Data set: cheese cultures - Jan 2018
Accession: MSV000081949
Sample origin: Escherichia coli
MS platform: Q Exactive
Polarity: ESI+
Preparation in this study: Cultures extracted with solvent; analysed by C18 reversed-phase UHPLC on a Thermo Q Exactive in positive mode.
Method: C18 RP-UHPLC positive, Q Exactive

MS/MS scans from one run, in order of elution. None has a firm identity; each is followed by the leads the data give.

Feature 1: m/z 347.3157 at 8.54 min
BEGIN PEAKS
(57.070 41) (C4H9+)
(59.050 5) (C3H7O+)
(69.070 5) (C5H9+)
(71.086 41) (C5H11+)
(83.086 7) (C6H11+)
(85.101 25) (C6H13+)
(89.060 100)
(95.085 6) (C7H11+)
(97.101 4)
(107.071 6) (C4H11O3+)
(124.135 4)
(133.086 16)
(151.096 26) (C6H15O4+)
(248.285 3)
END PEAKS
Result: [M+H]+ of C20H42O4; probably 2-[2-(2-tetradecoxyethoxy)ethoxy]ethanol, CCCCCCCCCCCCCCOCCOCCOCCO or a near isomer. Class: Organooxygen compounds.
Possible structures for C20H42O4 [M+H]+ (probability): 2-[2-(2-tetradecoxyethoxy)ethoxy]ethanol, CCCCCCCCCCCCCCOCCOCCOCCO: 0.71; something else: 0.29

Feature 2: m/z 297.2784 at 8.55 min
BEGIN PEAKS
(55.055 27) (C4H7+)
(57.070 69) (C4H9+)
(67.055 32) (C5H7+)
(69.070 97) (C5H9+)
(71.086 52) (C5H11+)
(79.054 14) (C6H7+)
(81.070 72) (C6H9+)
(83.086 100) (C6H11+)
(85.065 8) (C5H9O+)
(85.101 33) (C6H13+)
(93.070 41) (C7H9+)
(95.086 79) (C7H11+)
(97.065 34) (C6H9O+)
(97.101 91) (C7H13+)
(107.085 47) (C8H11+)
(109.101 53) (C8H13+)
(111.080 26) (C7H11O+)
(111.117 42) (C8H15+)
(121.101 70) (C9H13+)
(123.117 25) (C9H15+)
(125.096 18) (C8H13O+)
(125.133 10) (C9H17+)
(135.117 89) (C10H15+)
(137.132 11) (C10H17+)
(139.112 16) (C9H15O+)
(149.133 55) (C11H17+)
(151.148 10) (C11H19+)
(153.127 11) (C10H17O+)
(163.148 37) (C12H19+)
(165.164 13) (C12H21+)
(177.164 24)
(191.179 18)
(247.242 85) (C18H31+ (CH6O2 lost))
(256.264 10)
(265.252 63) (C18H33O+ (CH4O lost))
(297.278 14) (precursor)
END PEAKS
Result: A weak lead: FA 18:1 methyl ester, C19H36O2, [M+H]+.

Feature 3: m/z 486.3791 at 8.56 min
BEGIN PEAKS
(57.034 5) (C3H5O+)
(57.070 17) (C4H9+)
(67.055 3)
(69.070 2)
(71.086 20) (C5H11+)
(79.055 2)
(81.070 9) (C6H9+)
(93.070 3)
(95.085 8) (C7H11+)
(97.101 2)
(99.081 21) (C6H11O+)
(109.101 4)
(117.091 7) (C6H13O2+)
(123.117 2)
(135.117 9) (C10H15+)
(139.112 3)
(147.117 3)
(149.132 4) (C11H17+)
(173.117 100) (C9H17O3+)
(207.173 2)
(243.211 3)
(263.046 16)
(279.232 13) (C18H31O2+)
(319.110 27)
(353.269 14) (C21H37O4+)
(375.172 48)
(431.234 10)
(451.341 28) (C27H47O5+ (H2O + NH3 lost))
(452.344 7)
END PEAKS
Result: Tentative composition C27H52NO6+. Another ion of the same compound would help confirm this.

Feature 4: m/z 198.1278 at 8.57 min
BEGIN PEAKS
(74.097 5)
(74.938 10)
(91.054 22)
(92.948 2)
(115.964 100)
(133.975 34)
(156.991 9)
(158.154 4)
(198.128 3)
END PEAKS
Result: Ion formula C14H16N+; adduct and structure open. Some main peaks are unassigned, so the spectrum may be mixed.

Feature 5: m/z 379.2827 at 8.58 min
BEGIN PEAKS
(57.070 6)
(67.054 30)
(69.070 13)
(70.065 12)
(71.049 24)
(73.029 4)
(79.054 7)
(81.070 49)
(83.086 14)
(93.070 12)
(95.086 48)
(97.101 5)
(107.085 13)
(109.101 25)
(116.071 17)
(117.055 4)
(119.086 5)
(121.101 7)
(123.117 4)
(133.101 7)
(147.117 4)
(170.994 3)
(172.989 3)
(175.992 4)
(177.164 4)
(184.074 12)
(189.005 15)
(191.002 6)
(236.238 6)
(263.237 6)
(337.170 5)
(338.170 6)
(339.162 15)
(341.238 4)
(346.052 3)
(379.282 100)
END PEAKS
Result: By mass alone: 147.117 C11H15+, 133.101 C10H13+, 123.117 C9H15+, 121.101 C9H13+, 119.086 C9H11+, 117.055 C5H9O3+, 116.071 C5H10NO2+, 109.101 C8H13+, 107.085 C8H11+, 97.101 C7H13+, 95.086 C7H11+, 93.070 C7H9+, 83.086 C6H11+, 81.070 C6H9+, 79.054 C6H7+, 73.029 C3H5O2+, 71.049 C4H7O+, 70.065 C4H8N+, 69.070 C5H9+, 67.054 C5H7+, 57.070 C4H9+.

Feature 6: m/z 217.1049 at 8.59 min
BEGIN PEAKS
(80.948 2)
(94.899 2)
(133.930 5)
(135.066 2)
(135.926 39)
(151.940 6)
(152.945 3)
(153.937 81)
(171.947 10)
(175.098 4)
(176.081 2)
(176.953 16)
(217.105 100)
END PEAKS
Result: Likely inorganic or metal-containing ion. This scan alone may not settle the call.

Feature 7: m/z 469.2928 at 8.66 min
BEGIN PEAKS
(57.034 3) (C3H5O+)
(57.070 6) (C4H9+)
(60.995 3)
(67.055 5) (C5H7+)
(69.070 3) (C5H9+)
(71.086 18) (C5H11+)
(81.070 7) (C6H9+)
(83.086 4) (C6H11+)
(95.086 6) (C7H11+)
(99.080 14) (C6H11O+)
(109.101 3) (C8H13+)
(135.117 5) (C10H15+)
(145.086 5) (C7H13O3+)
(146.974 4)
(173.117 38) (C9H17O3+)
(234.848 3)
(245.047 4)
(246.050 3)
(246.850 3)
(257.963 3)
(279.231 3) (C18H31O2+)
(353.267 5) (C19H38NaO4+)
(408.182 3)
(451.341 6)
(469.292 100) (precursor)
END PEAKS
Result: Tentative composition C27H42NaO5+.

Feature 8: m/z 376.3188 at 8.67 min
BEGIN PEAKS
(57.070 34) (C4H9+)
(63.036 1)
(100.076 6) (C5H10NO+)
(142.168 1)
(156.138 29) (C9H18NO+)
(163.902 1)
(335.257 11)
(376.319 100) (precursor)
END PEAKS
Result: Tentative composition C22H43NNaO2+. Another ion of the same compound would help confirm this.

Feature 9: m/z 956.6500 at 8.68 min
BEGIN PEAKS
(67.055 3)
(69.034 3)
(69.070 2)
(87.044 9) (C4H7O2+)
(89.060 23) (C4H9O2+)
(99.044 6) (C5H7O2+)
(99.061 3)
(111.044 3)
(133.086 13) (C6H13O3+)
(155.070 4) (C8H11O3+)
(309.278 100) (C20H37O2+)
(310.281 6)
END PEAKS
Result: Tentative composition C48H94NO17+.

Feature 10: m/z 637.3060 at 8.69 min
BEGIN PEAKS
(55.055 3)
(57.070 75) (C4H9+)
(83.049 47) (C5H7O+)
(91.054 10) (C7H7+)
(105.070 3)
(119.086 2)
(133.101 5) (C10H13+)
(141.070 8) (C11H9+)
(147.117 64) (C11H15+)
(148.120 4)
(151.016 4)
(159.081 7) (C11H11O+)
(161.133 5) (C12H17+)
(163.015 6) (C5H8O4P+)
(169.075 2)
(175.015 6) (C6H8O4P+)
(189.164 3)
(227.047 7) (C10H12O4P+)
(239.047 19) (C11H12O4P+)
(260.992 2)
(295.109 4) (C15H20O4P+)
(337.023 100) (C11H15O8P2+)
(338.027 6)
(393.086 40) (C15H23O8P2+)
(394.091 3)
(413.054 4) (C17H19O8P2+)
(469.117 16) (C21H27O8P2+)
(525.180 45) (C25H35O8P2+)
(526.183 6)
(581.243 73) (C29H43O8P2+ (C4H8 lost))
(582.246 12)
(637.306 16) (precursor)
END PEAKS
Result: Tentative composition C33H51O8P2+.
Possible structures for C33H50O8P2 [M+H]+ (probability): CC(C)(C)c1ccc(OP2(=O)OCC3(CO2)COP(=O)(Oc2ccc(C(C)(C)C)cc2C(C)(C)C)OC3)c(C(C)(C)C)c1: 0.49; something else: 0.51

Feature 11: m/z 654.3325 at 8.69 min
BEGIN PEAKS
(57.070 68) (C4H9+)
(83.049 31) (C5H7O+)
(91.054 6) (C7H7+)
(133.101 2)
(141.070 3)
(147.117 53) (C11H15+)
(159.080 6) (C11H11O+)
(161.132 6) (C12H17+)
(163.015 2)
(175.015 2)
(189.164 4) (C14H21+)
(227.047 7) (C10H12O4P+)
(239.047 18) (C11H12O4P+)
(295.111 4)
(337.024 100) (C11H15O8P2+)
(338.026 2)
(393.086 45) (C15H23O8P2+)
(394.088 3)
(413.056 5) (C17H19O8P2+)
(469.118 20) (C21H27O8P2+)
(525.180 45) (C25H35O8P2+)
(526.177 4) (C24H34NO8P2+)
(581.243 92) (C29H43O8P2+ (C4H11N lost))
(582.244 13)
(637.306 66) (C33H51O8P2+ (NH3 lost))
(638.309 14)
END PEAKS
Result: [M+NH4]+ of C33H50O8P2; best candidate, uncertain: CC(C)(C)c1ccc(OP2(=O)OCC3(CO2)COP(=O)(Oc2ccc(C(C)(C)C)cc2C(C)(C)C)OC3)c(C(C)(C)C)c1.
Possible structures for C33H50O8P2 [M+NH4]+ (probability): CC(C)(C)c1ccc(OP2(=O)OCC3(CO2)COP(=O)(Oc2ccc(C(C)(C)C)cc2C(C)(C)C)OC3)c(C(C)(C)C)c1: 0.50; something else: 0.50

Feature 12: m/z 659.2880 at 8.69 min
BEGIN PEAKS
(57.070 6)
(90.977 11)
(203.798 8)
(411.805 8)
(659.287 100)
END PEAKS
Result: Tentative composition C33H50NaO8P2+. Another ion of the same compound would help confirm this.

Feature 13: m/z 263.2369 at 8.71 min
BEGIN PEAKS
(55.055 4) (C4H7+)
(57.070 16) (C4H9+)
(67.055 35) (C5H7+)
(69.070 14) (C5H9+)
(71.086 14) (C5H11+)
(79.054 9) (C6H7+)
(81.070 52) (C6H9+)
(83.086 17) (C6H11+)
(91.054 10) (C7H7+)
(93.070 19) (C7H9+)
(95.086 70) (C7H11+)
(96.089 3)
(97.101 5) (C7H13+)
(99.081 4) (C6H11O+)
(105.070 9) (C8H9+)
(107.086 21) (C8H11+)
(109.101 45) (C8H13+)
(119.086 15) (C9H11+)
(121.101 24) (C9H13+)
(123.116 16) (C9H15+)
(133.101 29) (C10H13+)
(135.116 18) (C10H15+)
(137.133 5) (C10H17+)
(147.117 15) (C11H15+)
(149.133 15) (C11H17+)
(151.112 3) (C10H15O+)
(151.148 4) (C11H19+)
(161.133 19) (C12H17+)
(163.149 12) (C12H19+)
(165.164 3) (C12H21+ (C6H10O lost))
(175.149 15) (C13H19+ (C5H12O lost))
(177.164 4) (C13H21+ (C5H10O lost))
(189.164 5) (C14H21+ (C4H10O lost))
(219.210 3) (C16H27+ (C2H4O lost))
(245.226 51) (C18H29+ (H2O lost))
(263.237 100) (precursor)
END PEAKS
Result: Ion formula C18H31O+; adduct and structure open. Class: Fatty Acyls.

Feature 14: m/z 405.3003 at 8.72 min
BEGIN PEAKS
(57.070 9) (C4H9+)
(67.055 19) (C5H7+)
(69.070 7) (C5H9+)
(71.049 100) (C4H7O+)
(71.086 9) (C5H11+)
(79.054 17) (C6H7+)
(81.070 30) (C6H9+)
(91.054 9) (C7H7+)
(93.070 32) (C7H9+)
(95.086 24) (C7H11+)
(99.080 8) (C6H11O+)
(105.070 9) (C8H9+)
(107.086 23) (C8H11+)
(109.101 12) (C8H13+)
(119.086 10) (C9H11+)
(120.081 8)
(121.101 22) (C9H13+)
(131.086 10) (C10H11+)
(133.101 11) (C10H13+)
(135.117 19) (C10H15+)
(145.086 15) (C7H13O3+)
(145.101 9) (C11H13+)
(147.117 9) (C11H15+)
(149.133 11) (C11H17+)
(159.117 8) (C12H15+)
(161.133 9) (C12H17+)
(163.148 6) (C12H19+)
(166.086 6)
(173.132 9) (C13H17+)
(243.160 8) (C13H23O4+)
(243.211 10) (C18H27+)
(261.221 20) (C18H29O+)
(271.190 6) (C15H27O4+)
(299.221 13) (C17H31O4+)
(300.225 6)
(405.300 53) (precursor)
END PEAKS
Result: Tentative composition C25H41O4+.

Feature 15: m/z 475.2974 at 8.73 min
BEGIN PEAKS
(57.070 21) (C4H9+)
(251.047 69) (C12H12O4P+)
(252.050 5)
(307.109 70) (C16H20O4P+)
(308.113 5)
(363.172 100) (C20H28O4P+)
(364.176 8)
(419.235 16) (C24H36O4P+ (C4H8 lost))
END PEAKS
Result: Likely formula C28H43O4P ([M+H]+, ion C28H44O4P+).
Possible structures for C28H43O4P [M+H]+ (probability): bis(2,4-ditert-butylphenyl) hydrogen phosphate, CC(C)(C)c1ccc(OP(=O)(O)Oc2ccc(C(C)(C)C)cc2C(C)(C)C)c(C(C)(C)C)c1: 0.30; bis(2,6-ditert-butylphenyl) hydrogen phosphate, CC(C)(C)c1cccc(C(C)(C)C)c1OP(=O)(O)Oc1c(C(C)(C)C)cccc1C(C)(C)C: 0.07; CC(C)(C)CC(C)(C)c1ccc(OP(=O)(O)Oc2ccc(C(C)(C)CC(C)(C)C)cc2)cc1: 0.04; bis(3,5-ditert-butylphenyl) hydrogen phosphate, CC(C)(C)c1cc(OP(=O)(O)Oc2cc(C(C)(C)C)cc(C(C)(C)C)c2)cc(C(C)(C)C)c1: 0.03; something else: 0.56
